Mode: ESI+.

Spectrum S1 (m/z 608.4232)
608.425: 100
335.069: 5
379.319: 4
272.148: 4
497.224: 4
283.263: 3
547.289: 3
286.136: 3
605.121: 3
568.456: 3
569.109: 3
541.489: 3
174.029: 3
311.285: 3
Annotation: Ion formula probably C36H60NNaO3P+. Another ion of the same compound would help confirm this. Elutes at 8.2 min.

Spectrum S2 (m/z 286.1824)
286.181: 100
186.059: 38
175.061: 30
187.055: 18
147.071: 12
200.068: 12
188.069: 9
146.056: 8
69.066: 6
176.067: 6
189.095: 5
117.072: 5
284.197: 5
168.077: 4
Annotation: Ion formula probably C18H24NO2+. This scan alone may not settle the call. Much of the strong signal is not assigned to this ion. Elutes at 8.2 min.

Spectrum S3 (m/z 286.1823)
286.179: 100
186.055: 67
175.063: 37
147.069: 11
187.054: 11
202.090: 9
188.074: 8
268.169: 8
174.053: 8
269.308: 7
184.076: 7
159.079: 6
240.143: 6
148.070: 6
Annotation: Probably not a sample metabolite as such: calcium adduct ion, CaC15H29NNa+. Confidence 0.79. Elutes at 8.3 min.

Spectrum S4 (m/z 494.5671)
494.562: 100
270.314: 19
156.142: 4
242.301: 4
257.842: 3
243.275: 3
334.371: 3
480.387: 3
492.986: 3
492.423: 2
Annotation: Ion formula probably C34H72N+. Elutes at 8.3 min.

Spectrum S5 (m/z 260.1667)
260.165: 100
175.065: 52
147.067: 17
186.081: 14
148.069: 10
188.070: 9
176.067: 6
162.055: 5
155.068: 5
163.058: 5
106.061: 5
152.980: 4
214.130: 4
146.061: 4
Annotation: Tentatively 2-heptyl-3-hydroxy-4(1H)-Quinolone, CCCCCCCc1nc2ccccc2c(O)c1O (C16H21NO2, [M+H]+). Confidence 0.66. Elutes at 8.3 min.
Chance of each structure for C16H21NO2 [M+H]+: 2-heptyl-3-hydroxy-4(1H)-Quinolone, CCCCCCCc1nc2ccccc2c(O)c1O 0.66; other 0.34
Peak assignments: m/z 146.061 C9H8NO+ (C7H14O lost); m/z 162.055 C9H8NO2+ (C7H14 lost); m/z 188.070 C11H10NO2+ (C5H12 lost); m/z 260.165 C16H22NO2+ precursor

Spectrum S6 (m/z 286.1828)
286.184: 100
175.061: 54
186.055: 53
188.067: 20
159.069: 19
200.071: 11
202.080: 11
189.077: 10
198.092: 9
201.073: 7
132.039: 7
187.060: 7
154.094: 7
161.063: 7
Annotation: Ion formula probably C18H24NO2+. Confidence 0.61. Elutes at 8.4 min.
Peak assignments: m/z 186.055 C11H8NO2+ (C7H16 lost); m/z 198.092 C13H12NO+ (C5H12O lost); m/z 200.071 C12H10NO2+ (C6H14 lost)

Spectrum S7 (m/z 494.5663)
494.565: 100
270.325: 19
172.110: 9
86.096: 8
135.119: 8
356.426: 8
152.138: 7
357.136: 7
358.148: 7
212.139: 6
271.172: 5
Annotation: Ion formula probably C34H72N+. This scan alone may not settle the call. Elutes at 8.4 min.

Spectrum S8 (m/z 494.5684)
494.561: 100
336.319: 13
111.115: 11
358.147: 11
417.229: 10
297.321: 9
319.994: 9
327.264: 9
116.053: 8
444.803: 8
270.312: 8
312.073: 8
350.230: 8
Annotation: Ion formula probably C34H72N+. This scan alone may not settle the call. Elutes at 8.4 min.

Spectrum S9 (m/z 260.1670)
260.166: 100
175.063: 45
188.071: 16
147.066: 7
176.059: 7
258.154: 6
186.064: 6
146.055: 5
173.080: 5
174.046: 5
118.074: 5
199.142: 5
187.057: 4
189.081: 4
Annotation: Tentatively 2-heptyl-3-hydroxy-4(1H)-Quinolone, CCCCCCCc1nc2ccccc2c(O)c1O (C16H21NO2, [M+H]+). Confidence 0.52. Elutes at 8.5 min.
Chance of each structure for C16H21NO2 [M+H]+: 2-heptyl-3-hydroxy-4(1H)-Quinolone, CCCCCCCc1nc2ccccc2c(O)c1O 0.52; other 0.48
Peak assignments: m/z 188.071 C11H10NO2+ (C5H12 lost); m/z 260.166 C16H22NO2+ precursor

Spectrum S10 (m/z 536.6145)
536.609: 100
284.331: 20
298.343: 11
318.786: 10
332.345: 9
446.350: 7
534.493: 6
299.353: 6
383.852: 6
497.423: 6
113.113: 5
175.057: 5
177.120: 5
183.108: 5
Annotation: Ion formula probably C37H78N+. Elutes at 8.5 min.

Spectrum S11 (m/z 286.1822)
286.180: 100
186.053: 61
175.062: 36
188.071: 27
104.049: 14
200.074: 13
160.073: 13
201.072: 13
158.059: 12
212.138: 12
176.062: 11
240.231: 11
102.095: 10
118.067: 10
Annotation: Ion C18H24NO2+, likely [M+H]+ of C18H23NO2; structure open. Likely class: Quinolines and derivatives. This scan alone may not settle the call. Confidence 0.80. Elutes at 8.6 min.
Chance of each structure for C18H23NO2 [M+H]+: 1-hydroxy-2-(non-1-en-1-yl)quinolin-4-one, CCCCCCCC=Cc1cc(=O)c2ccccc2n1O 0.30; CCCCCCCC=Cc1[nH]c2ccccc2c(=O)c1O (in silico) 0.06; other 0.64
Peak assignments: m/z 104.049 C7H6N+ (C11H18O2 lost); m/z 118.067 C8H8N+ (C10H16O2 lost); m/z 158.059 C10H8NO+ (C8H16O lost); m/z 186.053 C11H8NO2+ (C7H16 lost); m/z 188.071 C11H10NO2+ (C7H14 lost); m/z 286.180 C18H24NO2+ precursor

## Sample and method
Species: Pseudomonas aeruginosa
Instrument: microTOF LC
Preparation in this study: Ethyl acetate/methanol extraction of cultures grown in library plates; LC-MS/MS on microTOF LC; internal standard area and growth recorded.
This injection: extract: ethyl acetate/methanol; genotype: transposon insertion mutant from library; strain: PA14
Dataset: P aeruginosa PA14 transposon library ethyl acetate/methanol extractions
